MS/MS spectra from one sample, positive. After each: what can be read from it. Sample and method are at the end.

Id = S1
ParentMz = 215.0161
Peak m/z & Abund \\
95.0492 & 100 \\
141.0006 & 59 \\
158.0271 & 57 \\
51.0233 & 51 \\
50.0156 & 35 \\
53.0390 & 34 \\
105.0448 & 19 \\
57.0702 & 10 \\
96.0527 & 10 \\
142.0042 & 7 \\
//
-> Small ions: 51.0233 C4H3+. No confident formula. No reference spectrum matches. It comes off at 82 s.

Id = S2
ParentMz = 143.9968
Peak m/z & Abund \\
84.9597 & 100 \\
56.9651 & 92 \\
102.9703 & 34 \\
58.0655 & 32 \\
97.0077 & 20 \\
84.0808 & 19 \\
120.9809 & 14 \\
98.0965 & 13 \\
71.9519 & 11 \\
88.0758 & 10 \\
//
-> No confident formula. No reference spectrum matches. It comes off at 82 s.

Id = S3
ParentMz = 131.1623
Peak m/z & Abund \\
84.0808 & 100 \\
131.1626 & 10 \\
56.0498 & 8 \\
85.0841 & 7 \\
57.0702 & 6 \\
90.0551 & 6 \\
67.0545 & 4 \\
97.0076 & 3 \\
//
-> No confident formula. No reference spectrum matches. It comes off at 83 s.

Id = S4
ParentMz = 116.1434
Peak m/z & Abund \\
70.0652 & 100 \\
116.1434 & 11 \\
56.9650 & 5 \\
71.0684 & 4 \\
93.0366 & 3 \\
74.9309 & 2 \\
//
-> Tentative composition C7H18N+. Much of the strong signal is not assigned to this ion. It comes off at 84 s.

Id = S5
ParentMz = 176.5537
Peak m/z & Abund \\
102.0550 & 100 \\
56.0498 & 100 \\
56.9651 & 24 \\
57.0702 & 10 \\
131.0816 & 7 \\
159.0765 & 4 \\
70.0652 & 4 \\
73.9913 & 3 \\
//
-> No confident formula. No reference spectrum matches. It comes off at 84 s.

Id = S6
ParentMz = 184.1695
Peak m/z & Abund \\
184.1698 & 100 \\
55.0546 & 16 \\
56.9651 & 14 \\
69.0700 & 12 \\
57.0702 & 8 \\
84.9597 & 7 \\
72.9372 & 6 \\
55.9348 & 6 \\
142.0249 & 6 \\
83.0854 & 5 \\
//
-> Ion C11H22NO+, likely [M+H]+ of C11H21NO; structure open. It comes off at 85 s.
Fragment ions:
55.0546 = C4H7+ (loss of C7H15NO)
57.0702 = C4H9+ (loss of C7H13NO)
69.0700 = C5H9+ (loss of C6H13NO)
83.0854 = C6H11+ (loss of C5H11NO)
184.1698 = C11H22NO+ precursor

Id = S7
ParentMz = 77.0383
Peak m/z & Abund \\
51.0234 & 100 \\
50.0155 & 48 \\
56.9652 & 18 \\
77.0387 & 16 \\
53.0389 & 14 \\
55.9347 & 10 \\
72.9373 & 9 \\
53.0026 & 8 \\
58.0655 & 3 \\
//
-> Tentatively Phenol, Oc1ccccc1 (C6H6O, [M+H-H2O]+). It comes off at 85 s.
Structure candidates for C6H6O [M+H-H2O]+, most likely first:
68% Phenol, Oc1ccccc1
32% none of these
Fragment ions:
50.0155 = C4H2+•
51.0234 = C4H3+ (loss of C2H2)
77.0387 = C6H5+ precursor

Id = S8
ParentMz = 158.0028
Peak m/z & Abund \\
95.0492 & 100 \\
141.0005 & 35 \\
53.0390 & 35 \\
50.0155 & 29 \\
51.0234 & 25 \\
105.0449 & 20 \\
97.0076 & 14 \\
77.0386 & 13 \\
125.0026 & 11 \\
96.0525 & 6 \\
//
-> No confident formula. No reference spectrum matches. It comes off at 85 s.

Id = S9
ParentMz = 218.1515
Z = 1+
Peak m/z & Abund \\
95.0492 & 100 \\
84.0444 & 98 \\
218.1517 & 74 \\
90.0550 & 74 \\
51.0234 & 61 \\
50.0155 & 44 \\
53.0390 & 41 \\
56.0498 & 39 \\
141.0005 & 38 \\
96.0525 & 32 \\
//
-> Tentative composition C12H21NNaO+. This ion alone may not settle the call. It comes off at 85 s.
Fragment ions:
50.0155 = C4H2+•
51.0234 = C4H3+ (loss of C8H18NNaO)
53.0390 = C4H5+ (loss of C8H16NNaO)
56.0498 = C3H6N+ (loss of C9H15NaO)
84.0444 = C4H6NO+ (loss of C8H15Na)
95.0492 = C6H7O+ (loss of C6H14NNa)
218.1517 = C12H21NNaO+ precursor

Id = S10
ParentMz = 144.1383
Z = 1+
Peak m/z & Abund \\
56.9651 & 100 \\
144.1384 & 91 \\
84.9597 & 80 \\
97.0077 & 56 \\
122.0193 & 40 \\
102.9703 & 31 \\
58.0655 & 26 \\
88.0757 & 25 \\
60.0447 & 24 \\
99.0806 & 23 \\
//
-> Tentative composition C8H18NO+. The call may need more than this one scan. Much of the strong signal is not assigned to this ion. It comes off at 86 s.

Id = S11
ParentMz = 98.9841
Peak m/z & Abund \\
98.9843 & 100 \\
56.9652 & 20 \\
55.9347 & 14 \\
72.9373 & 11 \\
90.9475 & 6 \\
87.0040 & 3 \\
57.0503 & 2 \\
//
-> Likely inorganic or metal-containing ion. It comes off at 86 s.

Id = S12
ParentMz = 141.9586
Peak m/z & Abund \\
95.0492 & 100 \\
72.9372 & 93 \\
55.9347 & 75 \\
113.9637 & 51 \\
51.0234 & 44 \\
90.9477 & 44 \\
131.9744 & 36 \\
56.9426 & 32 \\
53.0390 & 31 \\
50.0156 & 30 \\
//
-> Probably not a sample metabolite as such: iron adduct ion, FeC3H4NO2+. It comes off at 87 s.

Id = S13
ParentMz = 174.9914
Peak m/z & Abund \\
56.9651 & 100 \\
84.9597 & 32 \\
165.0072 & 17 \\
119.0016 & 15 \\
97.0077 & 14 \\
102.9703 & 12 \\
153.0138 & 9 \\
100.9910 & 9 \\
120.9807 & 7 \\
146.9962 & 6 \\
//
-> Probably not a sample metabolite as such: calcium adduct ion, CaC4H7O5+. It comes off at 87 s.

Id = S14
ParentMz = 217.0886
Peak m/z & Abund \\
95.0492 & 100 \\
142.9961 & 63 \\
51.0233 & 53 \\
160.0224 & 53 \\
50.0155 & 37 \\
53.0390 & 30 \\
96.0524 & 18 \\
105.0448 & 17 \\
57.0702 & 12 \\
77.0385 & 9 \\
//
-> Small ions: 57.0702 C4H9+, 53.0390 C4H5+, 51.0233 C4H3+. No confident formula. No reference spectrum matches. It comes off at 87 s.

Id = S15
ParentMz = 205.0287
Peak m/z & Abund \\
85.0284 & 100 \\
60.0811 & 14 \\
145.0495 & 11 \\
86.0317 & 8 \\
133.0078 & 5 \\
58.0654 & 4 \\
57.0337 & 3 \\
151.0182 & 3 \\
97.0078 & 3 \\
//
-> Small ions: 85.0284 C4H5O2+. Possible markers: 85.0284 (the acylcarnitine marker). No confident formula. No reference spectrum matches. It comes off at 88 s.

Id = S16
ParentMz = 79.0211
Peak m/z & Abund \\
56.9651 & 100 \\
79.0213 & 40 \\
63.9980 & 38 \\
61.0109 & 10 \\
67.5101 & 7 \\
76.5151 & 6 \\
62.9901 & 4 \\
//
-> The ion is C2H7OS+. Much of the strong signal is not assigned to this ion. It comes off at 88 s.

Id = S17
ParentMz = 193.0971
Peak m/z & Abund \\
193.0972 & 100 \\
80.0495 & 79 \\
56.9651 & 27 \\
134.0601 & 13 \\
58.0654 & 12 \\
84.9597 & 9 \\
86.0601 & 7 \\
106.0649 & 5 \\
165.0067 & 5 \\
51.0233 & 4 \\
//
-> [M+H]+ of C10H12N2O2, probably 3-Hydroxycotinine, CN1C(=O)C(O)CC1c1cccnc1. Likely class: Pyridines and derivatives. It comes off at 88 s.
Structure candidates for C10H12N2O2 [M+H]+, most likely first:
85% 3-Hydroxycotinine, CN1C(=O)C(O)CC1c1cccnc1
15% none of these
Fragment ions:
51.0233 = C4H3+ (loss of C6H10N2O2)
58.0654 = C3H8N+ (loss of C7H5NO2)
80.0495 = C5H6N+ (loss of C5H7NO2)
86.0601 = C4H8NO+ (loss of C6H5NO)
106.0649 = C7H8N+ (loss of C3H5NO2)
134.0601 = C8H8NO+ (loss of C2H5NO)
193.0972 = C10H13N2O2+ precursor

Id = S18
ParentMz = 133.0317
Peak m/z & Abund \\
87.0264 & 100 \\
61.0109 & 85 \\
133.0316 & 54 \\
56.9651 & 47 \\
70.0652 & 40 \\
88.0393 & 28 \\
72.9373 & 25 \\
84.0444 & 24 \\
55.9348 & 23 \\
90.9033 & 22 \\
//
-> Neutral losses: CH2O2 to 87.0264. No confident formula. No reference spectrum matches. It comes off at 88 s.

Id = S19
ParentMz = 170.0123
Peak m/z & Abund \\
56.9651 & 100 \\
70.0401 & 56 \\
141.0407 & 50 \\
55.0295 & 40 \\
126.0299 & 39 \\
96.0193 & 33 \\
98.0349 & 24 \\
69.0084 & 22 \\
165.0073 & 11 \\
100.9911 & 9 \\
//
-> Small ions: 69.0084 C2HN2O+, 55.0295 C2H3N2+. No confident formula. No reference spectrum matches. It comes off at 89 s.

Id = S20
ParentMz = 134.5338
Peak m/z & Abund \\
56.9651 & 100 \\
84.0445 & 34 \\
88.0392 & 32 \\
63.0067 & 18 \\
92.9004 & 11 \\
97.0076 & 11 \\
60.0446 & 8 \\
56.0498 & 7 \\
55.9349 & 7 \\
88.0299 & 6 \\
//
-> No confident formula. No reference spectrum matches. It comes off at 89 s.

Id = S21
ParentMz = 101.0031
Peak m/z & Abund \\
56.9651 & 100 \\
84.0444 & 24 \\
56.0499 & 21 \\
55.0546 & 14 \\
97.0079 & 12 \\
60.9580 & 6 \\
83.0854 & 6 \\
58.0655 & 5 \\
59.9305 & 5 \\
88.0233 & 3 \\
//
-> The ion is C2H6NaOS+. This ion alone may not settle the call. Much of the strong signal is not assigned to this ion. It comes off at 90 s.

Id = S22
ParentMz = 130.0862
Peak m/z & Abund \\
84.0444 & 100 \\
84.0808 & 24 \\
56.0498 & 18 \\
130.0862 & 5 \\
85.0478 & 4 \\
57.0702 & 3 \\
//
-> Tentatively Pipecolic acid, O=C(O)C1CCCCN1 (C6H11NO2, [M+H]+). Likely class: Carboxylic acids and derivatives. It comes off at 90 s.
Structure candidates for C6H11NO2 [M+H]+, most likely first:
67% Pipecolic acid, O=C(O)C1CCCCN1
33% none of these
Fragment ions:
56.0498 = C3H6N+ (loss of C3H6O2)
84.0444 = C4H6NO+ (loss of C2H6O)
84.0808 = C5H10N+ (loss of CH2O2)
130.0862 = C6H12NO2+ precursor

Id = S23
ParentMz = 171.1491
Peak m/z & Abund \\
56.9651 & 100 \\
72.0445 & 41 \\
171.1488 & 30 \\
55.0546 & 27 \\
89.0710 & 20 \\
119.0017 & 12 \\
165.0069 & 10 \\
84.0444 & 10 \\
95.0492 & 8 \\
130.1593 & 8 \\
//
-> Ion C9H19N2O+, likely [M+H]+ of C9H18N2O; structure open. It comes off at 90 s.

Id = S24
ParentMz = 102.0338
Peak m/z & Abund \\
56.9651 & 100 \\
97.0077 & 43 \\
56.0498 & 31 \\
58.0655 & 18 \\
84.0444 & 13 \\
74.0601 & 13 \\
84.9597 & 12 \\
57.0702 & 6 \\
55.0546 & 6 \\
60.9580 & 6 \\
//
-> No confident formula. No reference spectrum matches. It comes off at 90 s.

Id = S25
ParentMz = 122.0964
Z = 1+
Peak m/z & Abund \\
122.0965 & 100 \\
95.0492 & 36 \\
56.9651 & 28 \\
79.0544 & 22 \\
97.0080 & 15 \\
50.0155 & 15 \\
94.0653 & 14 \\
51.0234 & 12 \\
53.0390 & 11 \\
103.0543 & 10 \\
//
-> Ion C8H12N+, likely [M+H]+ of C8H11N; structure open. It comes off at 91 s.
Structure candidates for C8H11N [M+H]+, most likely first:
21% 2-Ethylaniline, CCc1ccccc1N
79% none of these
Fragment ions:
50.0155 = C4H2+•
51.0234 = C4H3+ (loss of C4H9N)
53.0390 = C4H5+ (loss of C4H7N)
79.0544 = C6H7+ (loss of C2H5N)
94.0653 = C6H8N+ (loss of C2H4)
122.0965 = C8H12N+ precursor

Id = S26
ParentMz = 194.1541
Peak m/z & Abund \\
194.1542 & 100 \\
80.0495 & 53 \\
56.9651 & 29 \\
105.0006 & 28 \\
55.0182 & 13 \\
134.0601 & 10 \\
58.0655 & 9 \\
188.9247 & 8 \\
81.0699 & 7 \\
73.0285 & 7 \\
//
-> Tentative composition C12H20NO+. A better scan would help confirm this. It comes off at 91 s.
Structure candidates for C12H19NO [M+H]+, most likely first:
25% 1-azatricyclo[7.3.1.05,13]tridecan-2-one, O=C1CCC2CCCC3CCCN1C32
75% none of these
Fragment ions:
55.0182 = C3H3O+ (loss of C9H17N)
58.0655 = C3H8N+ (loss of C9H12O)
80.0495 = C5H6N+ (loss of C7H14O)
81.0699 = C6H9+ (loss of C6H11NO)
194.1542 = C12H20NO+ precursor

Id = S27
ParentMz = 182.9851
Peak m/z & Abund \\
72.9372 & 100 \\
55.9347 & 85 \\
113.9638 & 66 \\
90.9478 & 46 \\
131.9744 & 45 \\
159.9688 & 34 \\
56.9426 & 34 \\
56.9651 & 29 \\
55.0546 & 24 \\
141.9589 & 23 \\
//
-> Likely inorganic or metal-containing ion. It comes off at 91 s.

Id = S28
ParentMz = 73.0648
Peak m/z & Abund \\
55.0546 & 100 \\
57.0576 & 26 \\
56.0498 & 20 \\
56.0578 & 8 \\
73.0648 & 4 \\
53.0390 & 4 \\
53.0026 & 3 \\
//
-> Ion C4H9O+, likely [M+H]+ of C4H8O; structure open. Likely class: Organooxygen compounds. It comes off at 93 s.
Structure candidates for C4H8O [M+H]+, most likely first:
34% 2-methylpropanal, CC(C)C=O
11% Butanone, CCC(C)=O
55% none of these
Fragment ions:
55.0546 = C4H7+ (loss of H2O)
73.0648 = C4H9O+ precursor

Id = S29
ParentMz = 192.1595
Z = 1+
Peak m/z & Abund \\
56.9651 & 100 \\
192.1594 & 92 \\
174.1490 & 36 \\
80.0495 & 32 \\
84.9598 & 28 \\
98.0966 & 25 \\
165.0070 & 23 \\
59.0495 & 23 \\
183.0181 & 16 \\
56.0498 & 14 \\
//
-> [M+H]+ of C9H21NO3, probably Triisopropanolamine, CC(O)CN(CC(C)O)CC(C)O. It comes off at 94 s.

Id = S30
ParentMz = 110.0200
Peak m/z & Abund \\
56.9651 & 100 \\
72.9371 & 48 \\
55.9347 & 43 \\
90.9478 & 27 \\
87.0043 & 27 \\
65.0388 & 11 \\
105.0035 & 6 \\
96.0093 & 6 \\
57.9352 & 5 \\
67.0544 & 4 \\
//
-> Likely inorganic or metal-containing ion. It comes off at 94 s.

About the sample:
Organism: Homo sapiens
Acquired on: Q Exactive
Study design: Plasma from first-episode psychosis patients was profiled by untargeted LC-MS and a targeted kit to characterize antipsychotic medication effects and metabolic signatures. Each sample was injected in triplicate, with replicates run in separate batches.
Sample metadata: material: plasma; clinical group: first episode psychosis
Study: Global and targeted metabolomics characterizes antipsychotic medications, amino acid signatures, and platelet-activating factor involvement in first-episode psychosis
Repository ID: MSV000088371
